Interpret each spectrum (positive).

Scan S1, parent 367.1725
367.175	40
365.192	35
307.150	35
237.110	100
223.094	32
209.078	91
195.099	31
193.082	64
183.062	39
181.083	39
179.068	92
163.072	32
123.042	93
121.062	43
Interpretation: Tentative composition C17H28NaO7+. The call may need more than this one scan. Estimated probability 0.68. RT 12.2 min.
Peak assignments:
367.175: C17H28NaO7+ (precursor)
307.150: C15H24NaO5+ (loss of C2H4O2)
223.094: C10H16NaO4+
195.099: C9H16NaO3+
183.062: C7H12NaO4+
181.083: C8H14NaO3+
179.068: C8H12NaO3+
121.062: C6H10NaO+

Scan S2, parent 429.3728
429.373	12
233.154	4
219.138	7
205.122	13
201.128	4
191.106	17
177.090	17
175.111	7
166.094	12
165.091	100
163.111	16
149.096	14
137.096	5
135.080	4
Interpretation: Ion C29H49O2+, likely [M+H]+ of C29H48O2; structure open. Class: Prenol lipids. Estimated probability 0.73. RT 10.4 min.
Candidates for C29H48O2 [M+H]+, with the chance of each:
C=C(C)CCCC(C)CCCC(C)CCCC1(C)CCc2c(C)c(O)c(C)c(C)c2O1, p=30%
C=C(C)C(CCC(C)CCCC(C)C)CCC1(C)CCc2c(C)c(O)c(C)c(C)c2O1, p=3%
other, p=67%
Peak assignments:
429.373: C29H49O2+ (precursor)
219.138: C14H19O2+
205.122: C13H17O2+
191.106: C12H15O2+
177.090: C11H13O2+
175.111: C12H15O+
165.091: C10H13O2+
163.111: C11H15O+
149.096: C10H13O+
137.096: C9H13O+
135.080: C9H11O+

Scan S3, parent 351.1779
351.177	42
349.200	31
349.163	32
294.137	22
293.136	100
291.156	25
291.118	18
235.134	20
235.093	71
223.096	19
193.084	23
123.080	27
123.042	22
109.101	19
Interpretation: Ion C17H28NaO6+, likely [M+Na]+ of C17H28O6; structure open. Estimated probability 0.80. RT 11.2 min.
Peak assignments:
351.177: C17H28NaO6+ (precursor)
291.156: C15H24NaO4+ (loss of C2H4O2)
291.118: C14H20NaO5+ (loss of C3H8O)
235.093: C11H16NaO4+
223.096: C12H15O4+
193.084: C9H14NaO3+
123.080: C8H11O+
109.101: C8H13+

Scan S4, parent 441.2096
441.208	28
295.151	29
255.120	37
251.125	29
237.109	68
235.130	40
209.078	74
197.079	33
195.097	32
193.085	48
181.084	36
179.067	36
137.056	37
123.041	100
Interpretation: Ion C20H34NaO9+, likely [M+Na]+ of C20H34O9; structure open. This scan alone may not settle the call. Estimated probability 0.79. RT 12.2 min.
Peak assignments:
441.208: C20H34NaO9+ (precursor)
295.151: C14H24NaO5+
255.120: C11H20NaO5+
251.125: C12H20NaO4+
235.130: C12H20NaO3+
193.085: C11H13O3+
181.084: C8H14NaO3+
179.067: C8H12NaO3+

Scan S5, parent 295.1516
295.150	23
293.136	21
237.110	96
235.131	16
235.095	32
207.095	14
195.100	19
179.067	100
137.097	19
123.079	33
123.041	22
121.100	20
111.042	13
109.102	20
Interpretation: Tentative composition C14H24NaO5+. This scan alone may not settle the call. Estimated probability 0.78. RT 11.8 min.
Candidates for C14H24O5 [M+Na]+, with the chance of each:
1,2-bis[(4S)-2,2-dimethyl-1,3-dioxolan-4-yl]but-3-en-2-ol, C=CC(O)(CC1COC(C)(C)O1)C1COC(C)(C)O1, p=12%
other, p=88%
Peak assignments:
295.150: C14H24NaO5+ (precursor)
235.131: C14H19O3+ (loss of H5NaO2)
195.100: C9H16NaO3+
179.067: C8H12NaO3+
123.079: C6H12NaO+
109.102: C8H13+

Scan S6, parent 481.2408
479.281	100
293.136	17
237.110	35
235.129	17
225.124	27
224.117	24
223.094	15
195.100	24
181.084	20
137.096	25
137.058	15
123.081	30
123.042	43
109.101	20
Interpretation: By mass alone: 137.096 C9H13O+, 123.081 C8H11O+, 109.101 C8H13+. Formula: undetermined. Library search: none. RT 11.4 min.

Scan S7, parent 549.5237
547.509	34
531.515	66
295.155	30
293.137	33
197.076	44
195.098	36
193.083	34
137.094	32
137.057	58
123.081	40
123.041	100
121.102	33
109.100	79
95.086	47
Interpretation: By mass alone: 123.081 C8H11O+, 121.102 C9H13+, 109.100 C8H13+, 95.086 C7H11+. Formula: undetermined. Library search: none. RT 10.9 min.

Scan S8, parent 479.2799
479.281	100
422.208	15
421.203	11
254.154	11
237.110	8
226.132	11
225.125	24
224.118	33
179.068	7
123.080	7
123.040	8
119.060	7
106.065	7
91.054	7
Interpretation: By mass alone: 119.060 C7H7N2+, 106.065 C7H8N+, 91.054 C7H7+. Possible markers: 91.054 (benzyl or tropylium). Formula: undetermined. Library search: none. RT 10.9 min.

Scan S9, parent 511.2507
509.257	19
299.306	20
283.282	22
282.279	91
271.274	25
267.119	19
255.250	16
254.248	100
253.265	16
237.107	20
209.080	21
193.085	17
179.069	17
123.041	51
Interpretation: Tentative composition C22H35N6O8+. The call may need more than this one scan. Estimated probability 0.74. RT 11.0 min.
Candidates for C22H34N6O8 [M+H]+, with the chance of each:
CC(NC(=O)C1CCCN1C(=O)CNC(=O)C1CC(O)CN1C(=O)C1CCCN1C(=O)CN)C(=O)O, p=45%
other, p=55%
Peak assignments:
254.248: C16H32NO+
193.085: C11H13O3+
179.069: C10H11O3+

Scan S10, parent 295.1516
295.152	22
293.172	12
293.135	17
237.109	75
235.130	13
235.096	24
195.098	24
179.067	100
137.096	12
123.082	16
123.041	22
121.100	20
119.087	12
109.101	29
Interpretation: Tentative composition C14H24NaO5+. This scan alone may not settle the call. Estimated probability 0.77. RT 11.4 min.
Candidates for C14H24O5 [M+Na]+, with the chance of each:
1,2-bis[(4S)-2,2-dimethyl-1,3-dioxolan-4-yl]but-3-en-2-ol, C=CC(O)(CC1COC(C)(C)O1)C1COC(C)(C)O1, p=12%
other, p=88%
Peak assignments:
295.152: C14H24NaO5+ (precursor)
235.130: C12H20NaO3+ (loss of C2H4O2)
195.098: C9H16NaO3+
179.067: C8H12NaO3+
137.096: C9H13O+
121.100: C9H13+
109.101: C8H13+

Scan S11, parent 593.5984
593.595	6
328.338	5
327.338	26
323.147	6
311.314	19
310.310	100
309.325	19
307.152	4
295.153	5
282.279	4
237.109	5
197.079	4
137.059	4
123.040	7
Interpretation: [M+H]+ of C38H76N2O2; a weak lead is CCCCCCCCCCCCCCCCCC(=O)NCCNC(=O)CCCCCCCCCCCCCCCCC or something close to it. Estimated probability 0.66. RT 11.4 min.
Candidates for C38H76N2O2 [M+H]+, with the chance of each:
CCCCCCCCCCCCCCCCCC(=O)NCCNC(=O)CCCCCCCCCCCCCCCCC, p=66%
N-(2-aminoethyl)-N-octadecanoyloctadecanamide, CCCCCCCCCCCCCCCCCC(=O)N(CCN)C(=O)CCCCCCCCCCCCCCCCC, p=3%
CC(C)CCCCCCCCCCCCCCC(=O)NCCNC(=O)CCCCCCCCCCCCCCC(C)C, p=3%
other, p=28%
Peak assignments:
593.595: C38H77N2O2+ (precursor)
327.338: C20H43N2O+
310.310: C20H40NO+
309.325: C20H41N2+
282.279: C18H36NO+

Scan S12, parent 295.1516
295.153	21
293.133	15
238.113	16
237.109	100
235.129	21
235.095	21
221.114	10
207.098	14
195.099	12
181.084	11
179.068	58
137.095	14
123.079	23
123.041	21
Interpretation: Tentative composition C12H19N6O3+. The call may need more than this one scan. Estimated probability 0.66. RT 10.3 min.
Candidates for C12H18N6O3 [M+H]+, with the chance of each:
Puromycin aminonucleoside, CN(C)c1ncnc2c1ncn2C1OC(CO)C(N)C1O, p=52%
CN(C)c1ncnc2c1ncn2C1OC(CO)C(O)C1N, p=3%
other, p=45%
Peak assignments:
295.153: C12H19N6O3+ (precursor)
235.129: C10H15N6O+ (loss of C2H4O2)
235.095: C11H13N3O3+•
221.114: C9H13N6O+ (loss of C3H6O2)
207.098: C8H11N6O+ (loss of C4H8O2)
195.099: C7H11N6O+
181.084: C6H9N6O+
137.095: C7H11N3+•
123.079: C8H11O+

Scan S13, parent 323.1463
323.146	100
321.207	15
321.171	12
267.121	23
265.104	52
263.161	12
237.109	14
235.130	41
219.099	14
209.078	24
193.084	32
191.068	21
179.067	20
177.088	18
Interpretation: Ion C15H24NaO6+, likely [M+Na]+ of C15H24O6; structure open. This scan alone may not settle the call. Estimated probability 0.83. RT 12.3 min.
Peak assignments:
323.146: C15H24NaO6+ (precursor)
265.104: C12H18NaO5+ (loss of C3H6O)
235.130: C12H20NaO3+ (loss of C3H4O3)
219.099: C11H16NaO3+
191.068: C9H12NaO3+
179.067: C8H12NaO3+
177.088: C9H14NaO2+

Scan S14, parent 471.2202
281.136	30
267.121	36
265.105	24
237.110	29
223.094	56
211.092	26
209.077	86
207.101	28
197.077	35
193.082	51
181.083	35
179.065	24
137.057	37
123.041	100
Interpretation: Tentative composition C21H36NaO10+. This ion alone may not settle the call. Estimated probability 0.70. RT 12.2 min.
Peak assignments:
281.136: C13H22NaO5+
267.121: C12H20NaO5+
265.105: C12H18NaO5+
223.094: C10H16NaO4+
207.101: C12H15O3+
197.077: C8H14NaO4+
193.082: C9H14NaO3+
181.083: C8H14NaO3+

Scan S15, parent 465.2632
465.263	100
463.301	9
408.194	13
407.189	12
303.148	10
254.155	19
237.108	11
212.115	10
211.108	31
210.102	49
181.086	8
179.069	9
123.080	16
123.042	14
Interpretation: Formula: undetermined. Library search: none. RT 10.7 min.

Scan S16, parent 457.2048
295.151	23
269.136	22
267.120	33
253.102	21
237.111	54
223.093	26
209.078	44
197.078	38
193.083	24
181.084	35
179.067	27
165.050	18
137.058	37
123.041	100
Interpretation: Ion C20H34NaO10+, likely [M+Na]+ of C20H34O10; structure open. This scan alone may not settle the call. Estimated probability 0.80. RT 12.4 min.
Peak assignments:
295.151: C14H24NaO5+
269.136: C12H22NaO5+
267.120: C12H20NaO5+
223.093: C10H16NaO4+
197.078: C8H14NaO4+
193.083: C9H14NaO3+
179.067: C8H12NaO3+

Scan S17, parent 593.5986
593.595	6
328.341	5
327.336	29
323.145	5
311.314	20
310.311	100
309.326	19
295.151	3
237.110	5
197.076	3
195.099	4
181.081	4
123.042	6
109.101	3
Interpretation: [M+H]+ of C38H76N2O2; a weak lead is CCCCCCCCCCCCCCCCCC(=O)NCCNC(=O)CCCCCCCCCCCCCCCCC or something close to it. This scan alone may not settle the call. Estimated probability 0.63. RT 11.5 min.
Candidates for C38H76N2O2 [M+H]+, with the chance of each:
CCCCCCCCCCCCCCCCCC(=O)NCCNC(=O)CCCCCCCCCCCCCCCCC, p=63%
N-(2-aminoethyl)-N-octadecanoyloctadecanamide, CCCCCCCCCCCCCCCCCC(=O)N(CCN)C(=O)CCCCCCCCCCCCCCCCC, p=3%
CC(C)CCCCCCCCCCCCCCC(=O)NCCNC(=O)CCCCCCCCCCCCCCC(C)C, p=3%
other, p=31%
Peak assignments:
593.595: C38H77N2O2+ (precursor)
327.336: C20H43N2O+
310.311: C20H40NO+
309.326: C20H41N2+

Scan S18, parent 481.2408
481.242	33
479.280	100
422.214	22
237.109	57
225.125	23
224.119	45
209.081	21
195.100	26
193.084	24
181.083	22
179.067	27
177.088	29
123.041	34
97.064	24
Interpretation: Formula: undetermined. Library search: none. RT 11.4 min.

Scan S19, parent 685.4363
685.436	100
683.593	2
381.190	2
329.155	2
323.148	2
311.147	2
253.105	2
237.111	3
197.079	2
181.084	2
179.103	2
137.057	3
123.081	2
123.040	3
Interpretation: Tentative composition C42H63NaO4P+. This ion alone may not settle the call. RT 11.5 min.

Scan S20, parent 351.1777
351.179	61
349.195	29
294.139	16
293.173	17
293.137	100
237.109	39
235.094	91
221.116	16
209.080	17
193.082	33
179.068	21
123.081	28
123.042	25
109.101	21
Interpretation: By mass alone: 109.101 C8H13+. Formula: undetermined. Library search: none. RT 11.8 min.

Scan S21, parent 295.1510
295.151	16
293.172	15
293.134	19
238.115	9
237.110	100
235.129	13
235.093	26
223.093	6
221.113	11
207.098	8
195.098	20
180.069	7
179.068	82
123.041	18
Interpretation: Tentative composition C14H24NaO5+. Estimated probability 0.80. RT 12.4 min.
Candidates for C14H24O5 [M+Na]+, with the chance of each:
1,2-bis[(4S)-2,2-dimethyl-1,3-dioxolan-4-yl]but-3-en-2-ol, C=CC(O)(CC1COC(C)(C)O1)C1COC(C)(C)O1, p=16%
other, p=84%
Peak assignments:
295.151: C14H24NaO5+ (precursor)
235.129: C12H20NaO3+ (loss of C2H4O2)
235.093: C11H16NaO4+ (loss of C3H8O)
223.093: C10H16NaO4+ (loss of C4H8O)
207.098: C10H16NaO3+ (loss of C4H8O2)
195.098: C9H16NaO3+
179.068: C8H12NaO3+

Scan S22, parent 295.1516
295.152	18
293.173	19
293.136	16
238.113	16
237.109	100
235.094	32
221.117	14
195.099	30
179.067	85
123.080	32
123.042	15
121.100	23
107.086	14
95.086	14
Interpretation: Tentative composition C14H24NaO5+. The call may need more than this one scan. Estimated probability 0.65. RT 10.8 min.
Candidates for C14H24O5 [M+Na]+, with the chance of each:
CC(=O)OC1CC(C(C)(C)O)C(OC(C)=O)CC1C, p=17%
CC(=O)OCC(C)C1OCC(OC(C)=O)C(C)C1C, p=3%
CCC1(C(C)C)OC(OC(C)=O)C(OC(C)=O)C1C, p=3%
other, p=77%
Peak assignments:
295.152: C14H24NaO5+ (precursor)
235.094: C11H16NaO4+ (loss of C3H8O)
221.117: C13H17O3+ (loss of CH7NaO2)
195.099: C9H16NaO3+
179.067: C8H12NaO3+
123.080: C8H11O+
121.100: C9H13+
107.086: C8H11+
95.086: C7H11+

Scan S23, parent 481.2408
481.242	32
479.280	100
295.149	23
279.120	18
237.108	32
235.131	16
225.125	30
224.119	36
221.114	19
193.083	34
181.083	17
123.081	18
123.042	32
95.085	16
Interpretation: By mass alone: 95.085 C7H11+. Formula: undetermined. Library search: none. RT 11.2 min.

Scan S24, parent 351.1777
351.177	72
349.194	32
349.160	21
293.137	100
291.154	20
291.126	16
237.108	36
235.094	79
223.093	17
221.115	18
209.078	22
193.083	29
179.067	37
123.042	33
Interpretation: Ion C17H28NaO6+, likely [M+Na]+ of C17H28O6; structure open. Estimated probability 0.83. RT 12.3 min.
Peak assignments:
351.177: C17H28NaO6+ (precursor)
235.094: C11H16NaO4+
223.093: C10H16NaO4+
221.115: C11H18NaO3+
193.083: C9H14NaO3+
179.067: C8H12NaO3+

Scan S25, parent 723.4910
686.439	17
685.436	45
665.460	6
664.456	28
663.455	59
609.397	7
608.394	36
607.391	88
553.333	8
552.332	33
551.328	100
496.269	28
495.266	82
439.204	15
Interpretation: Tentative composition C39H73NaO8P+. This scan alone may not settle the call. Some main peaks are unassigned, so the spectrum may be mixed. RT 11.5 min.

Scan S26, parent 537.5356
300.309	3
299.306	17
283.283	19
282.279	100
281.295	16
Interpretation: [M+H]+ of C34H68N2O2; a weak lead is N-[2-(hexadecanoylamino)ethyl]hexadecanamide, CCCCCCCCCCCCCCCC(=O)NCCNC(=O)CCCCCCCCCCCCCCC or something close to it. Class: Fatty Acyls. Estimated probability 0.68. RT 11.8 min.
Candidates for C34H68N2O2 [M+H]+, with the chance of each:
N-[2-(hexadecanoylamino)ethyl]hexadecanamide, CCCCCCCCCCCCCCCC(=O)NCCNC(=O)CCCCCCCCCCCCCCC, p=68%
other, p=32%
Peak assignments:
299.306: C18H39N2O+
282.279: C18H36NO+
281.295: C18H37N2+

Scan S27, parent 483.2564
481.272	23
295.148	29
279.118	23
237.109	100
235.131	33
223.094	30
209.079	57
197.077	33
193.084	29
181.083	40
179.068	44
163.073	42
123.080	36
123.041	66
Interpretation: Formula: undetermined. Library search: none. RT 10.5 min.

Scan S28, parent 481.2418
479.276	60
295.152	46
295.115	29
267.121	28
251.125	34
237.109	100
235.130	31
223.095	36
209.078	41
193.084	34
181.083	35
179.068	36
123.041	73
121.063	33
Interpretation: Ion C23H38NaO9+, likely [M+Na]+ of C23H38O9; structure open. Estimated probability 0.76. RT 12.1 min.
Peak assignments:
295.115: C13H20NaO6+
267.121: C14H19O5+
251.125: C12H20NaO4+
235.130: C12H20NaO3+
223.095: C12H15O4+
181.083: C8H14NaO3+
179.068: C8H12NaO3+
121.063: C6H10NaO+

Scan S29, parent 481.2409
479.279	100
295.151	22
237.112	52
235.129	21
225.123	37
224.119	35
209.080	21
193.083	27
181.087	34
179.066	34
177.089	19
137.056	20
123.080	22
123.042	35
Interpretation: Formula: undetermined. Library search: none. RT 11.3 min.

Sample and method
Source given for the study: food metagenome
MS platform: maXis
Study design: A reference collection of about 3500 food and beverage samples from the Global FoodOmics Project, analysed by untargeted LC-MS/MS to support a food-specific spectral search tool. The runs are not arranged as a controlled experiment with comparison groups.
Run details: material: food and beverage; method: C18 RP-UHPLC, Bruker maXis Impact Q-TOF, positive mode LC-MS/MS; extract: ethanol
Title: Global Foodomics dataset 3500
